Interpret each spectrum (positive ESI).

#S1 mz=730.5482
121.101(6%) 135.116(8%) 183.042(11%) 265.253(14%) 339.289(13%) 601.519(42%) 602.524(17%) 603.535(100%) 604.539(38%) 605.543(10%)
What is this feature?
[M+H]+ of C41H77O8P; a weak lead is CCCCCC=CCC=CCCCCCCCC(=O)OC(COC(=O)CCCCCCCCCCCCCCCCC)COP(=O)(O)OCC or something close to it. The selected precursor is its M+1 isotope peak. tR 10.5 min.

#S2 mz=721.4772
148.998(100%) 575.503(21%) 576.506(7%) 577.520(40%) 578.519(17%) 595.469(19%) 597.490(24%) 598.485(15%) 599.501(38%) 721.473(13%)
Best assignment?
Tentative composition C39H71NaO8P+. tR 13.0 min.
Chance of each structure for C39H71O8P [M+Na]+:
  CCC=CCC=CCC=CCCCCCCCC(=O)OC(COC(=O)CCCCCCCCCCCCCCC)COP(=O)(O)OCC (25%)
  CCCC=CCC=CCCCCCCCC(=O)OC(COC(=O)CCCCCCCC=CCCCCCCCC)COP(=O)(O)OCC (10%)
  CCCCC=CCCCCCCCC(=O)OCC(COP(=O)(O)OCC)OC(=O)CCCCCCCCCC=CCC=CCCCCC (8%)
  CCCC=CCCCCCCCC(=O)OCC(COP(=O)(O)OCC)OC(=O)CCCCCCCCCC=CCC=CCCCCCC (3%)
  other (54%)
Assigned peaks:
  148.998 = C2H7NaO4P+
  599.501 = C37H68NaO4+
  721.473 = precursor

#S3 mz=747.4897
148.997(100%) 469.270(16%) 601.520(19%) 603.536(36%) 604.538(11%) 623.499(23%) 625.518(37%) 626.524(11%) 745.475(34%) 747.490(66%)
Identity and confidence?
Tentative composition C41H73NaO8P+. Another ion of the same compound would help confirm this. tR 11.4 min.
Assigned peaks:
  148.997 = C2H7NaO4P+
  623.499 = C39H68NaO4+
  625.518 = C39H70NaO4+
  747.490 = precursor

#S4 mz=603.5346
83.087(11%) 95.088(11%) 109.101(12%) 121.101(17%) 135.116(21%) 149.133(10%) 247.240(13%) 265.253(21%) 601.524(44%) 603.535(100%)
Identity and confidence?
Ion formula C39H71O4+; adduct and structure open. Likely class: Glycerolipids. tR 10.6 min.
Assigned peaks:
  109.101 = C8H13+
  121.101 = C9H13+
  135.116 = C10H15+
  149.133 = C11H17+
  603.535 = precursor

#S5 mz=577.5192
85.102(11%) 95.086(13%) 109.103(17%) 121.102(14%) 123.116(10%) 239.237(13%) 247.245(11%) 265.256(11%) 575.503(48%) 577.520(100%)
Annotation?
Ion formula C37H69O4+; adduct and structure open. tR 10.6 min.

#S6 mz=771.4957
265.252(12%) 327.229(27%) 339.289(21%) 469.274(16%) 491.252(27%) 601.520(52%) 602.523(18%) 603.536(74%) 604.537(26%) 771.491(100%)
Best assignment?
Tentative composition C43H73NaO8P+. tR 10.8 min.
Assigned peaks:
  469.274 = C25H42O6P+
  771.491 = precursor

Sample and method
Source given for the study: food metagenome
Mass spectrometer: maXis
Preparation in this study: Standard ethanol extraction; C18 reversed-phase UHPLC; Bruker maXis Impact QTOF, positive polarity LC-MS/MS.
Material: fruit chop - honeydew
Method: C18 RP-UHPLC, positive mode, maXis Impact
Extract: ethanol
Project: GFOP - Food - Plate20 fruit/veg
Accession: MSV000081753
